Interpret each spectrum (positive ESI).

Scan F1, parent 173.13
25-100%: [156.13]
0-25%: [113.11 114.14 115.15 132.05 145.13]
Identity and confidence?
Ion formula probably C8H17N2O2+. This scan alone may not settle the call. (p = 0.74). Eluted at 11.5 min. CE 35.

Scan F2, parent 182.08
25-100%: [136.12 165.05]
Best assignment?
Ion formula C9H12NO3+; adduct and structure open. (p = 0.99). Eluted at 11.5 min. CE 35.

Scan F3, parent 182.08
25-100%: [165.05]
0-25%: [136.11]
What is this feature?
Ion formula C9H12NO3+; adduct and structure open. (p = 0.93). Eluted at 11.5 min. CE 35.

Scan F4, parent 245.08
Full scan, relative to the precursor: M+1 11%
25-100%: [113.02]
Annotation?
Ion formula probably C9H13N2O6+. This scan alone may not settle the call. (p = 0.83). Eluted at 11.7 min. CE 35.

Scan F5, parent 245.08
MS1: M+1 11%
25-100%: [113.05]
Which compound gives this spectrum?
Ion formula C9H13N2O6+; adduct and structure open. This scan alone may not settle the call. Eluted at 11.7 min. CE 35.

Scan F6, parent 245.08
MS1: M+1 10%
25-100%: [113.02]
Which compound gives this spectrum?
Ion formula C9H13N2O6+; adduct and structure open. This scan alone may not settle the call. Eluted at 11.7 min. CE 35.

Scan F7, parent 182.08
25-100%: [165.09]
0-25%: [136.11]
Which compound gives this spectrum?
Ion formula C9H12NO3+; adduct and structure open. This scan alone may not settle the call. Eluted at 12.0 min. CE 35.

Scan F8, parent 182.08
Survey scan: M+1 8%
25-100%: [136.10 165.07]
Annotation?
Ion formula C9H12NO3+; adduct and structure open. This scan alone may not settle the call. Eluted at 12.0 min. CE 35.

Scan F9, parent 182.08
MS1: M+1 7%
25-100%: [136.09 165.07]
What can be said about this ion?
Ion formula C9H12NO3+; adduct and structure open. Eluted at 12.0 min. CE 35.

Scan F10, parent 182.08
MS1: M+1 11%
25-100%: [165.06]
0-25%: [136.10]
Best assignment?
Ion formula C9H12NO3+; adduct and structure open. Eluted at 12.0 min. CE 35.

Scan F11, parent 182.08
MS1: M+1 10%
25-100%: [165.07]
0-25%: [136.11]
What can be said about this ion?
Ion formula C9H12NO3+; adduct and structure open. This scan alone may not settle the call. Eluted at 12.1 min. CE 35.

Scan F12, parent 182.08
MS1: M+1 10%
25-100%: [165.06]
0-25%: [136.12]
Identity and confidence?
Ion formula C9H12NO3+; adduct and structure open. This scan alone may not settle the call. Eluted at 12.1 min. CE 35.

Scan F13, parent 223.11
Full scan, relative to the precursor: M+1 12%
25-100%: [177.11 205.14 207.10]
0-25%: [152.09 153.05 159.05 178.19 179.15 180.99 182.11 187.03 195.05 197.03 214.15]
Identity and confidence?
Ion formula probably C11H15N2O3+. Another ion of the same compound would help confirm this. Eluted at 12.1 min. CE 35.

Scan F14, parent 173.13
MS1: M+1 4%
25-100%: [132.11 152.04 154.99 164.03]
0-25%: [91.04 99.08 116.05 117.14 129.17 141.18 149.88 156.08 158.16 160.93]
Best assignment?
Ion formula probably C8H17N2O2+. Another ion of the same compound would help confirm this. Eluted at 12.4 min. CE 35.

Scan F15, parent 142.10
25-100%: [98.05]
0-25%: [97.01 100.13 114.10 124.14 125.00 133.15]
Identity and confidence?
Ion formula probably C6H12N3O+. This scan alone may not settle the call. Eluted at 12.9 min. CE 35.

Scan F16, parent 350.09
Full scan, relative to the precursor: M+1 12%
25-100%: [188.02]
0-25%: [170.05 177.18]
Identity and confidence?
C13H20NO8S+; most likely C13H19NO8S as [M+H]+. No structure assigned. This scan alone may not settle the call. (p = 0.79). Eluted at 13.3 min. CE 35.

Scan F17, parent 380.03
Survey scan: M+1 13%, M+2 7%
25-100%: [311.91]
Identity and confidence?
Likely inorganic or metal-containing ion. This scan alone may not settle the call. (p = 0.78). Eluted at 13.3 min. CE 35.

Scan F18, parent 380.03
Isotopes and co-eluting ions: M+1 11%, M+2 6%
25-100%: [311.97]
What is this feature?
Likely inorganic or metal-containing ion. This scan alone may not settle the call. (p = 0.78). Eluted at 13.4 min. CE 35.

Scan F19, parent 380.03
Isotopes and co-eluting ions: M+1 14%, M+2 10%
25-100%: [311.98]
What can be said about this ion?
Likely inorganic or metal-containing ion. This scan alone may not settle the call. (p = 0.78). Eluted at 13.4 min. CE 35.

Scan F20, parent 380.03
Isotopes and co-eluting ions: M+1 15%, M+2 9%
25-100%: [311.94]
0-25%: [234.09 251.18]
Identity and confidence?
Likely inorganic or metal-containing ion. This scan alone may not settle the call. (p = 0.78). Eluted at 13.5 min. CE 35.

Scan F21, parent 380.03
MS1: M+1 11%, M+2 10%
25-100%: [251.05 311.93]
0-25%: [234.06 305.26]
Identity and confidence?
Likely inorganic or metal-containing ion. This scan alone may not settle the call. (p = 0.78). Eluted at 13.7 min. CE 35.

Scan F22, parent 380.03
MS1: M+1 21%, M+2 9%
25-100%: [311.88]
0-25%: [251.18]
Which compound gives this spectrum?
Likely inorganic or metal-containing ion. This scan alone may not settle the call. (p = 0.78). Eluted at 13.9 min. CE 35.

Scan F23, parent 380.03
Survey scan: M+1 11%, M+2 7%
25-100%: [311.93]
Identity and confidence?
Likely inorganic or metal-containing ion. This scan alone may not settle the call. (p = 0.78). Eluted at 13.9 min. CE 35.

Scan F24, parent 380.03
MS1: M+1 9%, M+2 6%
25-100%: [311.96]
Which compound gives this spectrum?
Likely inorganic or metal-containing ion. This scan alone may not settle the call. (p = 0.78). Eluted at 13.9 min. CE 35.

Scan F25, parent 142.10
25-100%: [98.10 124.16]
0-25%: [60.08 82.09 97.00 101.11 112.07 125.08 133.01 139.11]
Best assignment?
Ion formula probably C6H12N3O+. This scan alone may not settle the call. Eluted at 14.0 min. CE 35.

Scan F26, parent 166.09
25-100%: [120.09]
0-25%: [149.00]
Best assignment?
Ion formula C9H12NO2+; adduct and structure open. This scan alone may not settle the call. Eluted at 14.1 min. CE 35.

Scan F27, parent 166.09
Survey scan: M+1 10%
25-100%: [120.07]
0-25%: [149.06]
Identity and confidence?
Ion formula probably C9H12NO2+. This scan alone may not settle the call. Eluted at 14.1 min. CE 35.

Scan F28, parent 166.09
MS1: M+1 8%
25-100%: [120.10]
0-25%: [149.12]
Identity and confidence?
Ion formula probably C9H12NO2+. Eluted at 14.1 min. CE 35.

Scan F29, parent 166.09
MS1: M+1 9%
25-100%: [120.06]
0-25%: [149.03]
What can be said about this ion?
Ion formula probably C9H12NO2+. Eluted at 14.1 min. CE 35.

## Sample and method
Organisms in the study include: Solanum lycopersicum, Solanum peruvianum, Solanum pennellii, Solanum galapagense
Acquired on: LTQ-FT (Thermo Fisher Scientific)
Run details: cultivar: Furikoma; organism: Solanum lycopersicum; tissue: fruit
Title: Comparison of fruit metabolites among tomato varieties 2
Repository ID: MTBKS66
